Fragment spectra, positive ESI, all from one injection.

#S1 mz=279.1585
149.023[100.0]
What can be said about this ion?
Likely formula C16H22O4 ([M+H]+, ion C16H23O4+). Likely class: Benzene and substituted derivatives. Eluted at 862 s.
Assigned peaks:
- 149.023 = C8H5O3+
Candidates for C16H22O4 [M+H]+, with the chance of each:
- Dibutyl phthalate, CCCCOC(=O)c1ccccc1C(=O)OCCCC (27%)
- Diisobutyl phthalate, CC(C)COC(=O)c1ccccc1C(=O)OCC(C)C (8%)
- Octyl hydrogen phthalate, CCCCCCCCOC(=O)c1ccccc1C(=O)O (7%)
- none of these (58%)

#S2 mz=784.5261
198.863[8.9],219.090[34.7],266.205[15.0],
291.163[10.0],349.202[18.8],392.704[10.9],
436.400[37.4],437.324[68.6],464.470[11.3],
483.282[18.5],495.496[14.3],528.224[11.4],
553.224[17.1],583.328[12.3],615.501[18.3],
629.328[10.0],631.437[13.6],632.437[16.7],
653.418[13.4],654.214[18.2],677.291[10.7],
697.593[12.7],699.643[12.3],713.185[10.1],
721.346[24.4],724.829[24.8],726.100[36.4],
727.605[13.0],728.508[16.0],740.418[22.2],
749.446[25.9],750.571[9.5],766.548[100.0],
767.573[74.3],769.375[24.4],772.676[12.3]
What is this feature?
Ion formula probably C48H70N3O6+. This ion alone may not settle the call. Eluted at 847 s.

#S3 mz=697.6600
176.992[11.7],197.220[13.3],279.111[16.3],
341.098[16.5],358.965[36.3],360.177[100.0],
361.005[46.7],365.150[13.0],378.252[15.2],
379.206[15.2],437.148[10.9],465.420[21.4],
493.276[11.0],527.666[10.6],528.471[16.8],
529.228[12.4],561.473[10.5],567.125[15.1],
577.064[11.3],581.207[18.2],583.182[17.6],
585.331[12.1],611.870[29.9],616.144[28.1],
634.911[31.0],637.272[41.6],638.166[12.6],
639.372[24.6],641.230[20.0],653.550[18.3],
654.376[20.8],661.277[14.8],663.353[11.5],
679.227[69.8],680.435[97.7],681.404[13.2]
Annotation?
Ion formula probably C44H86N2NaO2+. This ion alone may not settle the call. Some main peaks are unassigned, so the spectrum may be mixed. Eluted at 832 s.

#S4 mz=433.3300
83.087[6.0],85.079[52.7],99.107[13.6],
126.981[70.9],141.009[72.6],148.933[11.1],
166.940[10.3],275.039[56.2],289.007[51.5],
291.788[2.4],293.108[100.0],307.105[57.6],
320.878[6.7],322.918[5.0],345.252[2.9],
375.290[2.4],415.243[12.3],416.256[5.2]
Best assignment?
Ion formula probably C27H45O4+. This scan alone may not settle the call. Some main peaks are unassigned, so the spectrum may be mixed. Eluted at 835 s.

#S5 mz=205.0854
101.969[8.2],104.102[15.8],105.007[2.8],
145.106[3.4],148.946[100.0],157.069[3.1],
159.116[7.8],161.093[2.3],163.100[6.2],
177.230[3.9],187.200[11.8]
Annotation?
Composition C12H13O3+; not identified further. This scan alone may not settle the call. Some main peaks are unassigned, so the spectrum may be mixed. Eluted at 880 s.

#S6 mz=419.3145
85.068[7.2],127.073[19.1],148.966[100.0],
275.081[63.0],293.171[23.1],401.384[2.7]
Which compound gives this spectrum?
Composition C26H43O4+; not identified further. This scan alone may not settle the call. Some main peaks are unassigned, so the spectrum may be mixed. Eluted at 879 s.

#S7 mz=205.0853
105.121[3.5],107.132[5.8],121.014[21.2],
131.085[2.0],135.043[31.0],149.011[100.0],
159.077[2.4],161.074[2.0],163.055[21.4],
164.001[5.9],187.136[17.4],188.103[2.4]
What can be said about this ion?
Composition C12H13O3+; not identified further. This scan alone may not settle the call. Some main peaks are unassigned, so the spectrum may be mixed. Eluted at 837 s.

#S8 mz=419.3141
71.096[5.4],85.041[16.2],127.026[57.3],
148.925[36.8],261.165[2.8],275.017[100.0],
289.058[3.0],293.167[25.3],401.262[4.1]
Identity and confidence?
Ion formula probably C26H43O4+. This scan alone may not settle the call. Some main peaks are unassigned, so the spectrum may be mixed. Eluted at 838 s.

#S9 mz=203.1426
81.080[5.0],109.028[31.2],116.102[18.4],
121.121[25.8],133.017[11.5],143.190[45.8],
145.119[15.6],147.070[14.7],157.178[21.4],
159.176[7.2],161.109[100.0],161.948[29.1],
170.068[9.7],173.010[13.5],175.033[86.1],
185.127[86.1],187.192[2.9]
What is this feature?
Ion formula probably C14H19O+. This scan alone may not settle the call. Some main peaks are unassigned, so the spectrum may be mixed. Eluted at 849 s.

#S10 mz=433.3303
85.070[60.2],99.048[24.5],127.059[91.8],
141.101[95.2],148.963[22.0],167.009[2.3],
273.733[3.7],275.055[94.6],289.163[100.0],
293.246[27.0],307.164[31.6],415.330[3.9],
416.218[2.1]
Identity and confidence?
Ion formula probably C27H45O4+. This scan alone may not settle the call. Some main peaks are unassigned, so the spectrum may be mixed. Eluted at 875 s.

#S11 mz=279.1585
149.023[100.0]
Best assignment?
Likely formula C16H22O4 ([M+H]+, ion C16H23O4+). Likely class: Benzene and substituted derivatives. Eluted at 893 s.
Assigned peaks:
- 149.023 = C8H5O3+
Candidates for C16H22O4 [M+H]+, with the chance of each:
- Dibutyl phthalate, CCCCOC(=O)c1ccccc1C(=O)OCCCC (27%)
- Diisobutyl phthalate, CC(C)COC(=O)c1ccccc1C(=O)OCC(C)C (8%)
- Octyl hydrogen phthalate, CCCCCCCCOC(=O)c1ccccc1C(=O)O (7%)
- none of these (58%)

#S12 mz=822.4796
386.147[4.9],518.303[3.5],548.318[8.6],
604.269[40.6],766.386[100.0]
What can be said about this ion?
Ion formula probably C48H69KN3O6+. This ion alone may not settle the call. Some main peaks are unassigned, so the spectrum may be mixed. Eluted at 850 s.

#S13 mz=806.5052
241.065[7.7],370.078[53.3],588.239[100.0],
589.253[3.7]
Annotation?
Ion formula probably C48H69N3NaO6+. This scan alone may not settle the call. Eluted at 844 s.

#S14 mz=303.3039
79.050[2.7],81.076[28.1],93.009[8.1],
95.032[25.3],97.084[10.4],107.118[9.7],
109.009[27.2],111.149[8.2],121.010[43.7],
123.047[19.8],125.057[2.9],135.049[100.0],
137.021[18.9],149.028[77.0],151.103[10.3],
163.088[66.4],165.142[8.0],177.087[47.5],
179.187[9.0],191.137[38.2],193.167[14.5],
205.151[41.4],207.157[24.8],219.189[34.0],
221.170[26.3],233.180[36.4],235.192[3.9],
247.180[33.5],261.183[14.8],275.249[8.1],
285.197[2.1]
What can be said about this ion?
Composition C22H39+; not identified further. This scan alone may not settle the call. Some main peaks are unassigned, so the spectrum may be mixed. Eluted at 831 s.

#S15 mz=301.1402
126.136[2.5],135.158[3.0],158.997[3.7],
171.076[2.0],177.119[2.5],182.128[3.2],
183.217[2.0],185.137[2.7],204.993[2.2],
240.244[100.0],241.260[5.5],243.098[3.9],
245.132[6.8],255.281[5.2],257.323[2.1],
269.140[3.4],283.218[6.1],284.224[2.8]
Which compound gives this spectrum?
Composition C16H22NaO4+; not identified further. This ion alone may not settle the call. Eluted at 852 s.

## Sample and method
MS platform: LTQ Velos ETD
Method: LC-MS/MS lipidomics, positive mode
Run type: pooled QC
Dataset: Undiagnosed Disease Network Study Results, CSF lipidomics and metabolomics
